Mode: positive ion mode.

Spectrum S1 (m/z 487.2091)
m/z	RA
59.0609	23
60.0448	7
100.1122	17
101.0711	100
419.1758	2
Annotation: Fragments with one fitting formula: 101.0711 C4H9N2O+, 100.1122 C6H14N+, 60.0448 C2H6NO+, 59.0609 C2H7N2+. No confident formula. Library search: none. It comes off at 10.9 min.

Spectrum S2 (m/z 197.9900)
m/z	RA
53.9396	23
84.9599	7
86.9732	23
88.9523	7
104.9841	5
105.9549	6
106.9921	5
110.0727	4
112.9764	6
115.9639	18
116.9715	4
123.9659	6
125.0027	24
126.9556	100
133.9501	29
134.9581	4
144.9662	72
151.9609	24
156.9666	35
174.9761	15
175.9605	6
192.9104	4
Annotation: Likely inorganic or metal-containing ion. It comes off at 11.7 min.

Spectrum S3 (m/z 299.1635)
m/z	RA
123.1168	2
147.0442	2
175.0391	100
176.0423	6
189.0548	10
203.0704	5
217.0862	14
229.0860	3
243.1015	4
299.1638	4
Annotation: [M+H]+ of C19H22O3; a weak lead is 8-geranylumbelliferone, CC(C)=CCCC(C)=CCc1c(O)ccc2ccc(=O)oc12 or something close to it. It comes off at 11.3 min.
Chance of each structure for C19H22O3 [M+H]+: ostruthin, CC(C)=CCCC(C)=CCc1cc2ccc(=O)oc2cc1O (0.27); 8-geranylumbelliferone, CC(C)=CCCC(C)=CCc1c(O)ccc2ccc(=O)oc12 (0.20); something else (0.53)
Peak assignments: 299.1638 C19H23O3+ precursor; 243.1015 C15H15O3+ (C4H8 lost); 217.0862 C13H13O3+ (C6H10 lost); 203.0704 C12H11O3+ (C7H12 lost); 189.0548 C11H9O3+; 175.0391 C10H7O3+

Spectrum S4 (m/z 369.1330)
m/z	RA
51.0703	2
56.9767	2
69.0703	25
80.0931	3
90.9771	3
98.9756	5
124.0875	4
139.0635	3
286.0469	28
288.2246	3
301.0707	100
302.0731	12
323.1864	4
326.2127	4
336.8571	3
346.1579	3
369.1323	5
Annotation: Precursor loses C5H8 to 301.0707. Tentative formulas, best first: C21H21O6+ (score 0.92, explains 50%). Top candidate: [M+H]+ of C21H20O6. Under C21H21O6+: fragments: 301.0707 C16H13O6+, 69.0703 C5H9+. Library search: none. It comes off at 11.6 min.

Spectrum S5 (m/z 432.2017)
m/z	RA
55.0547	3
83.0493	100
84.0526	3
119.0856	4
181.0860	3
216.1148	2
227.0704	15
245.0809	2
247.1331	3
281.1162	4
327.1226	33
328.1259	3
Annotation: Tentatively CC(C)=CC(=O)OC1C(OC(=O)C(C)C)c2c(ccc3ccc(=O)oc23)OC1(C)C (C23H26O7, [M+NH4]+). It comes off at 10.9 min.
Chance of each structure for C23H26O7 [M+NH4]+: CC(C)=CC(=O)OC1C(OC(=O)C(C)C)c2c(ccc3ccc(=O)oc23)OC1(C)C (0.55); CC(C)=CC(=O)OC1c2c(ccc3ccc(=O)oc23)OC(C)(C)C1OC(=O)C(C)C (0.04); something else (0.41)
Peak assignments: 327.1226 C19H19O5+; 227.0704 C14H11O3+; 119.0856 C9H11+; 83.0493 C5H7O+

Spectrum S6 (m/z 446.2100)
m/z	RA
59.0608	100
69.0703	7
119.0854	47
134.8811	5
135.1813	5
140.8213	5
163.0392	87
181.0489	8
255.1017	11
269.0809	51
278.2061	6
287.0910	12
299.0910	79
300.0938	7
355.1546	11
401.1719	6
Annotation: Fragments with one fitting formula: 119.0854 C9H11+, 69.0703 C5H9+, 59.0608 C2H7N2+. No confident formula. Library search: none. It comes off at 11.3 min.

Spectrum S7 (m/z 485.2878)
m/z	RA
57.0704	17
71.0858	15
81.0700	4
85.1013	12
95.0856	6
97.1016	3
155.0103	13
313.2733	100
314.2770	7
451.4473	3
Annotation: Tentatively the lipid LPG 16:0 (C22H45O9P, [M+H]+). It comes off at 11.7 min.
Peak assignments: 313.2733 C19H37O3+; 155.0103 C3H8O5P+; 95.0856 C7H11+; 85.1013 C6H13+; 81.0700 C6H9+; 71.0858 C5H11+; 57.0704 C4H9+

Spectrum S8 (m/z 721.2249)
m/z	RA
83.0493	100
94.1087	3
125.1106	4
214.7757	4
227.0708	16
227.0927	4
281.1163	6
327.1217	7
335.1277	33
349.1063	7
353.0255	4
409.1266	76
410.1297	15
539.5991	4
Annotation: Fragments with one fitting formula: 83.0493 C5H7O+. Tentative formulas, best first: C39H38NaO12+ (score 0.10, explains 85%). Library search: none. It comes off at 10.8 min.

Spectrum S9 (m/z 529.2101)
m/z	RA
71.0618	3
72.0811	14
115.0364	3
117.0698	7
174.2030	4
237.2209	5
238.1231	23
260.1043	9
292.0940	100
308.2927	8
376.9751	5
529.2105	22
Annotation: Tentatively Asperphenamate, O=C(NC(COC(=O)C(Cc1ccccc1)NC(=O)c1ccccc1)Cc1ccccc1)c1ccccc1 (C32H30N2O4, [M+Na]+). It comes off at 11.6 min.
Chance of each structure for C32H30N2O4 [M+Na]+: Asperphenamate, O=C(NC(COC(=O)C(Cc1ccccc1)NC(=O)c1ccccc1)Cc1ccccc1)c1ccccc1 (0.65); Aurantiamide benzoate, O=C(NC(Cc1ccccc1)C(=O)NC(COC(=O)c1ccccc1)Cc1ccccc1)c1ccccc1 (0.04); something else (0.31)
Peak assignments: 529.2105 C32H30N2NaO4+ precursor; 292.0940 C16H15NNaO3+; 260.1043 C16H15NNaO+; 238.1231 C16H16NO+; 117.0698 C9H9+; 72.0811 C4H10N+

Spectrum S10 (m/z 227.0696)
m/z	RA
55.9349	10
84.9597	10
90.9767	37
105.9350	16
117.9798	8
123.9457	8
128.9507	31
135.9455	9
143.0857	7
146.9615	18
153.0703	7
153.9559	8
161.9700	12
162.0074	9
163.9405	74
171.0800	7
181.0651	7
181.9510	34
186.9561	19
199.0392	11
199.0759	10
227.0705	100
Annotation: Best ion formula, uncertain: C14H11O3+. Much of the strong signal is not assigned to this ion. It comes off at 11.4 min.

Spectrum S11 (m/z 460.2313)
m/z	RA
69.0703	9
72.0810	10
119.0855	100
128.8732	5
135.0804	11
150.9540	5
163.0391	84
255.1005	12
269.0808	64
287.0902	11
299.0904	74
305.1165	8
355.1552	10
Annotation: Fragments with one fitting formula: 119.0855 C9H11+, 72.0810 C4H10N+, 69.0703 C5H9+. Tentative formulas, best first: C25H34NO7+ (score 0.11, explains 89%). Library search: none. It comes off at 11.3 min.

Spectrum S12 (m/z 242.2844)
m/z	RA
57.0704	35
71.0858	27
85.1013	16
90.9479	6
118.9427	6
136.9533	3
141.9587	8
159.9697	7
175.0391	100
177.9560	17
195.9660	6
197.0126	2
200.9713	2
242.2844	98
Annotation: Ion formula C16H36N+; adduct and structure open. It comes off at 11.2 min.

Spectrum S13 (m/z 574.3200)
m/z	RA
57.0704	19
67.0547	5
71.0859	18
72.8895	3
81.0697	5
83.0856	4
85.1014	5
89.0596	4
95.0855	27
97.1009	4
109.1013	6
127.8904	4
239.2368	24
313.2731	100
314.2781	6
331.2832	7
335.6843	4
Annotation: Fragments with one fitting formula: 109.1013 C8H13+, 95.0855 C7H11+, 85.1014 C6H13+, 81.0697 C6H9+, 71.0859 C5H11+, 57.0704 C4H9+. Tentative formulas, best first: C32H48NO6S+ (score 0.17, explains 85%); C28H48NO11+ (score 0.11, explains 85%). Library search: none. It comes off at 11.2 min.

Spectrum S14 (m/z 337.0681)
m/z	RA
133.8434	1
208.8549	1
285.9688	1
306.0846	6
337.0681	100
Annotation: Best ion formula, uncertain: C17H14NaO6+. It comes off at 10.9 min.

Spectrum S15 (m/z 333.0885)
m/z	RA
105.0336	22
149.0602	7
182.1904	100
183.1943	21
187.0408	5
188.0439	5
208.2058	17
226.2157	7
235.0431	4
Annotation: Ion formula C19H18KO3+; adduct and structure open. This ion alone may not settle the call. Much of the strong signal is not assigned to this ion. It comes off at 11.0 min.

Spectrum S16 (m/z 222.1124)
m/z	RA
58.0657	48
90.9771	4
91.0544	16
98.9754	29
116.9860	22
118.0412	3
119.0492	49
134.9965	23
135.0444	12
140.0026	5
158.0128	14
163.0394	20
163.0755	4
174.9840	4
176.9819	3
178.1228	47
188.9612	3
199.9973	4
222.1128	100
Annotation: Best ion formula, uncertain: C12H16NO3+. It comes off at 11.5 min.
Peak assignments: 222.1128 C12H16NO3+ precursor; 178.1228 C11H16NO+ (CO2 lost); 163.0755 C10H11O2+ (C2H5NO lost); 163.0394 C9H7O3+ (C3H9N lost); 135.0444 C8H7O2+ (C4H9NO lost); 119.0492 C8H7O+; 91.0544 C7H7+; 58.0657 C3H8N+

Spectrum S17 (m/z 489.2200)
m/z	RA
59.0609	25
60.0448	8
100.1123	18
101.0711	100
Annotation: Fragments with one fitting formula: 101.0711 C4H9N2O+, 100.1123 C6H14N+, 60.0448 C2H6NO+, 59.0609 C2H7N2+. Tentative formulas, best first: C20H33N4O10+ (score 0.19, explains 100%). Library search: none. It comes off at 11.4 min.

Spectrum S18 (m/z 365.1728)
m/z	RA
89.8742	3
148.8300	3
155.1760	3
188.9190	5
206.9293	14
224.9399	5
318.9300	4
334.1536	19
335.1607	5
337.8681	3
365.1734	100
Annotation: Best ion formula, uncertain: C21H26NaO4+. It comes off at 11.1 min.

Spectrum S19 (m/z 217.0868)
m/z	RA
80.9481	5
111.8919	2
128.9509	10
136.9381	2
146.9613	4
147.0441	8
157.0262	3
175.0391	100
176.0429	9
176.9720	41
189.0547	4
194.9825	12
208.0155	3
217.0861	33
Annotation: Best ion formula, uncertain: C13H13O3+. It comes off at 11.1 min.
Peak assignments: 217.0861 C13H13O3+ precursor; 189.0547 C11H9O3+ (C2H4 lost); 175.0391 C10H7O3+ (C3H6 lost); 147.0441 C9H7O2+ (C4H6O lost)

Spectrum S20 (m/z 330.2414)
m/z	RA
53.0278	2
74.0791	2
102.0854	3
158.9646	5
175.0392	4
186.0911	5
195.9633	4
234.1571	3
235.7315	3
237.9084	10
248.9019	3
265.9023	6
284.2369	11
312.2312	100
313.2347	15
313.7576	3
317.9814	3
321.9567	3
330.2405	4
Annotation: Precursor loses H2O to 312.2312, CH2O2 to 284.2369. Tentative formulas, best first: C21H32NO2+ (score 0.85, explains 34%). Top candidate: [M+H]+ of C21H31NO2. Under C21H32NO2+: assigned ions: 312.2312 C21H30NO+, 284.2369 C20H30N+, 186.0911 C12H12NO+. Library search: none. It comes off at 11.2 min.

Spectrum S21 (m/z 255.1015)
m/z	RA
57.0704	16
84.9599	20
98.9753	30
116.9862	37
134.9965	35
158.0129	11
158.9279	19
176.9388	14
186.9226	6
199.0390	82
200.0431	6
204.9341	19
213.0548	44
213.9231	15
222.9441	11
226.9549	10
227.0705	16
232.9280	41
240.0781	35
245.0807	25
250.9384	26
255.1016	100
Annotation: [M+H]+ of C16H14O3; a weak lead is 3-(alpha,alpha-dimethylallyl)psoralen, C=CC(C)(C)c1cc2cc3ccoc3cc2oc1=O or something close to it. Much of the strong signal is not assigned to this ion. It comes off at 11.4 min.

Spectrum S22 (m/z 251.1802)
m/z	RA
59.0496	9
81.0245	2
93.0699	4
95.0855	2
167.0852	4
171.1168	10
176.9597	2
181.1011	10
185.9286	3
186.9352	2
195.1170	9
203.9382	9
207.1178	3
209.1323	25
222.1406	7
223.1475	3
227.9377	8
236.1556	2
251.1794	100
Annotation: Best ion formula, uncertain: C19H23+. A better scan would help confirm this. It comes off at 11.3 min.
Peak assignments: 251.1794 C19H23+ precursor; 236.1556 C18H20+•; 223.1475 C17H19+ (C2H4 lost); 222.1406 C17H18+•; 209.1323 C16H17+ (C3H6 lost); 207.1178 C16H15+ (C3H8 lost); 195.1170 C15H15+ (C4H8 lost); 181.1011 C14H13+ (C5H10 lost); 171.1168 C13H15+ (C6H8 lost); 167.0852 C13H11+ (C6H12 lost); 95.0855 C7H11+; 93.0699 C7H9+

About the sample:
Mass spectrometer: Q-Exactive plus
Sample: method: MS1 resolution 17K, TOP4; dose: concentration level 2; run type: standard; material: NIH standard mixture
Project: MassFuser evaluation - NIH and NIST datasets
